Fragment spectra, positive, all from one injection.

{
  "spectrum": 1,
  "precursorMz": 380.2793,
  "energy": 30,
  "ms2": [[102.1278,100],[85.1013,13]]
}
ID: Tentative composition C22H38NO4+. Estimated probability 0.82. Retention 3.2 min.
Annotated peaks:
85.1013: C6H13+
102.1278: C6H16N+

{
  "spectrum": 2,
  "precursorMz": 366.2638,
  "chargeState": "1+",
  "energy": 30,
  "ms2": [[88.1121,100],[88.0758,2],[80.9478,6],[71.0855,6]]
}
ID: Tentative composition C21H36NO4+. Estimated probability 0.74. Retention 3.2 min.
Annotated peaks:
71.0855: C5H11+
88.1121: C5H14N+

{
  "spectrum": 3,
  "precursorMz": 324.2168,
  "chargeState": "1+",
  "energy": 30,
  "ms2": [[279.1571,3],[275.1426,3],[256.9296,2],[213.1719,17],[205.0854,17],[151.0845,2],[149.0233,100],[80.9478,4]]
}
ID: [M+NH4]+ of C18H26O4; a weak lead is 2-O-(3-methylbutyl) 1-O-pentyl benzene-1,2-dicarboxylate, CCCCCOC(=O)c1ccccc1C(=O)OCCC(C)C or something close to it. Estimated probability 0.50. Retention 3.2 min.
Annotated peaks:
149.0233: C8H5O3+

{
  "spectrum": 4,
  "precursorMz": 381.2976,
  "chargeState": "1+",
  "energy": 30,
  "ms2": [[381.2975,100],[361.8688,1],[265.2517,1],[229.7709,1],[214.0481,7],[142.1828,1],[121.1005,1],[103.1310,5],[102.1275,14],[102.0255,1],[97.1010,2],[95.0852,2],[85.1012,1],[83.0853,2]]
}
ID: Tentative composition C21H42NaO4+. This scan alone may not settle the call. Retention 3.2 min.

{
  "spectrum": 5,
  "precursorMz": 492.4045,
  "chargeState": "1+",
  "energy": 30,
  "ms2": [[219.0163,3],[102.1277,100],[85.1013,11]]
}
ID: Tentative composition C30H54NO4+. Estimated probability 0.69. Retention 3.2 min.
Annotated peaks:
85.1013: C6H13+
102.1277: C6H16N+

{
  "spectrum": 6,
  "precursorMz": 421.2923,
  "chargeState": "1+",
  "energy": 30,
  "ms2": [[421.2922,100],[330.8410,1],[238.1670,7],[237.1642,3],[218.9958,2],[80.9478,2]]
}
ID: Composition C23H42NaO5+; not identified further. Another ion of the same compound would help confirm this. Retention 3.2 min.

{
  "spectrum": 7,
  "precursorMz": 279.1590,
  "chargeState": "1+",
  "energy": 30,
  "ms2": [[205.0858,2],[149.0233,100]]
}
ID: Likely formula C16H22O4 ([M+H]+, ion C16H23O4+). Estimated probability 0.72. Retention 3.2 min.
Candidates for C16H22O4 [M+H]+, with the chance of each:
Dibutyl phthalate, CCCCOC(=O)c1ccccc1C(=O)OCCCC: 0.41
Diisobutyl phthalate, CC(C)COC(=O)c1ccccc1C(=O)OCC(C)C: 0.08
Octyl hydrogen phthalate, CCCCCCCCOC(=O)c1ccccc1C(=O)O: 0.06
not listed: 0.45
Annotated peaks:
149.0233: C8H5O3+

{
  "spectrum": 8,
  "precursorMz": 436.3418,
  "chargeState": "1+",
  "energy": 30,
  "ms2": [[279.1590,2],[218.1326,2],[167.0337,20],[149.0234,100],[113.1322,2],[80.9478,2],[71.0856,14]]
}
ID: Likely formula C26H42O4 ([M+NH4]+, ion C26H46NO4+). Class: Benzene and substituted derivatives. Estimated probability 0.93. Retention 3.2 min.
Candidates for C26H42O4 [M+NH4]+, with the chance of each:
Dinonyl phthalate, CCCCCCCCCOC(=O)c1ccccc1C(=O)OCCCCCCCCC: 0.11
Octyl decyl phthalate, CCCCCCCCCCOC(=O)c1ccccc1C(=O)OCCCCCCCC: 0.05
1-O-heptyl 2-O-undecyl benzene-1,2-dicarboxylate, CCCCCCCCCCCOC(=O)c1ccccc1C(=O)OCCCCCCC: 0.04
bis(2-ethylheptyl) benzene-1,2-dicarboxylate, CCCCCC(CC)COC(=O)c1ccccc1C(=O)OCC(CC)CCCCC: 0.03
not listed: 0.77
Annotated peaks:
71.0856: C5H11+
149.0234: C8H5O3+
167.0337: C8H7O4+

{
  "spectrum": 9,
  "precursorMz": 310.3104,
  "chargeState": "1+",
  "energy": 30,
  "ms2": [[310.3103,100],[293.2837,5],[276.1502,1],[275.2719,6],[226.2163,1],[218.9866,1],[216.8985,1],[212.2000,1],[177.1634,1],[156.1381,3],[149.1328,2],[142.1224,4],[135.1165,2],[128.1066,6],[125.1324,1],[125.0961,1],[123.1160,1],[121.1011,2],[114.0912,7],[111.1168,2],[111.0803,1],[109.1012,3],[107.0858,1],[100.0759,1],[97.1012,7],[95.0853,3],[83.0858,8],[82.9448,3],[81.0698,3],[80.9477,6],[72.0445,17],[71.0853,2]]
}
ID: Likely formula C20H39NO ([M+H]+, ion C20H40NO+). Estimated probability 0.82. Retention 3.2 min.
Annotated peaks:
71.0853: C5H11+
72.0445: C3H6NO+
81.0698: C6H9+
83.0858: C6H11+
95.0853: C7H11+
97.1012: C7H13+
100.0759: C5H10NO+
107.0858: C8H11+
109.1012: C8H13+
111.0803: C7H11O+
111.1168: C8H15+
114.0912: C6H12NO+
121.1011: C9H13+
123.1160: C9H15+
125.0961: C8H13O+
125.1324: C9H17+
128.1066: C7H14NO+
135.1165: C10H15+
142.1224: C8H16NO+
149.1328: C11H17+
156.1381: C9H18NO+
212.2000: C13H26NO+
226.2163: C14H28NO+
293.2837: C20H37O+
310.3103: C20H40NO+ (precursor)

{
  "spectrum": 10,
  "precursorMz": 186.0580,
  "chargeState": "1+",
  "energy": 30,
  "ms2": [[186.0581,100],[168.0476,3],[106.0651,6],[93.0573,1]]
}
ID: Tentative composition C8H12NO2S+. The call may need more than this one scan. Estimated probability 0.64. Retention 3.2 min.
Annotated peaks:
93.0573: C6H7N+•
106.0651: C7H8N+
168.0476: C8H10NOS+
186.0581: C8H12NO2S+ (precursor)

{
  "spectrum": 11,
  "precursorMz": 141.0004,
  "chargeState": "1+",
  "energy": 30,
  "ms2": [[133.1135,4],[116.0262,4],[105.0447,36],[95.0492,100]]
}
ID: Composition C6H5O2S+; not identified further. This scan alone may not settle the call. Much of the strong signal is not assigned to this ion. Retention 3.2 min.

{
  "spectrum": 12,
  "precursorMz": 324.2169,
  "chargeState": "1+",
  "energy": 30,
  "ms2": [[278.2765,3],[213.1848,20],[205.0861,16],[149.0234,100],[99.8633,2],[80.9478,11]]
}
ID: Likely formula C18H26O4 ([M+NH4]+, ion C18H30NO4+). Class: Benzene and substituted derivatives. Estimated probability 0.96. Retention 3.3 min.
Candidates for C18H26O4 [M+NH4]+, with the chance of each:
1-O-butyl 2-O-hexyl benzene-1,2-dicarboxylate, CCCCCCOC(=O)c1ccccc1C(=O)OCCCC: 0.12
not listed: 0.88
Annotated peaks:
149.0234: C8H5O3+
213.1848: C13H25O2+

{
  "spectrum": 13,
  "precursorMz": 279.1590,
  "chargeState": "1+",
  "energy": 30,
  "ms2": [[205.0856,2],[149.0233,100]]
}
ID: [M+H]+ of C16H22O4; a weak lead is Dibutyl phthalate, CCCCOC(=O)c1ccccc1C(=O)OCCCC or something close to it. Class: Benzene and substituted derivatives. Estimated probability 0.57. Retention 3.2 min.
Candidates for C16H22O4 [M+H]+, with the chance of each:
Dibutyl phthalate, CCCCOC(=O)c1ccccc1C(=O)OCCCC: 0.44
Diisobutyl phthalate, CC(C)COC(=O)c1ccccc1C(=O)OCC(C)C: 0.06
Octyl hydrogen phthalate, CCCCCCCCOC(=O)c1ccccc1C(=O)O: 0.05
not listed: 0.45
Annotated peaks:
149.0233: C8H5O3+

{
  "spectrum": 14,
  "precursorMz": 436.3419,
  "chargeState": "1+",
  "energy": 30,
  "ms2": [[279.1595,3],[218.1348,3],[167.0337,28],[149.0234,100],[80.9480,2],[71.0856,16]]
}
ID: Likely formula C26H42O4 ([M+NH4]+, ion C26H46NO4+). Class: Benzene and substituted derivatives. Estimated probability 0.93. Retention 3.2 min.
Candidates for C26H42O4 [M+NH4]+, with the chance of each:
Dinonyl phthalate, CCCCCCCCCOC(=O)c1ccccc1C(=O)OCCCCCCCCC: 0.11
Octyl decyl phthalate, CCCCCCCCCCOC(=O)c1ccccc1C(=O)OCCCCCCCC: 0.05
1-O-heptyl 2-O-undecyl benzene-1,2-dicarboxylate, CCCCCCCCCCCOC(=O)c1ccccc1C(=O)OCCCCCCC: 0.04
bis(2-ethylheptyl) benzene-1,2-dicarboxylate, CCCCCC(CC)COC(=O)c1ccccc1C(=O)OCC(CC)CCCCC: 0.03
not listed: 0.77
Annotated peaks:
71.0856: C5H11+
149.0234: C8H5O3+
167.0337: C8H7O4+

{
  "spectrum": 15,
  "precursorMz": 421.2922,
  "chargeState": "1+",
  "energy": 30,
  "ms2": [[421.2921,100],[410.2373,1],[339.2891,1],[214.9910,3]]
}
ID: Composition C23H42NaO5+; not identified further. Another ion of the same compound would help confirm this. Retention 3.2 min.

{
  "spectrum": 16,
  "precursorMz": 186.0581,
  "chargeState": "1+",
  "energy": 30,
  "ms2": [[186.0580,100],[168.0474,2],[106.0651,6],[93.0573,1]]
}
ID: Tentative composition C8H12NO2S+. The call may need more than this one scan. Estimated probability 0.73. Retention 3.2 min.
Annotated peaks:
93.0573: C6H7N+•
106.0651: C7H8N+
168.0474: C8H10NOS+
186.0580: C8H12NO2S+ (precursor)

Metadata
Source: Homo sapiens
MS platform: Thermo Q Exactive HF hybrid Orbitrap
This injection: mass range: lowmz; genotype: HADHA mutant; method: reversed phase C18, positive mode; material: iPSC-derived cardiomyocytes; treatment: fatty acid supplementation; time: 6 days
Dataset: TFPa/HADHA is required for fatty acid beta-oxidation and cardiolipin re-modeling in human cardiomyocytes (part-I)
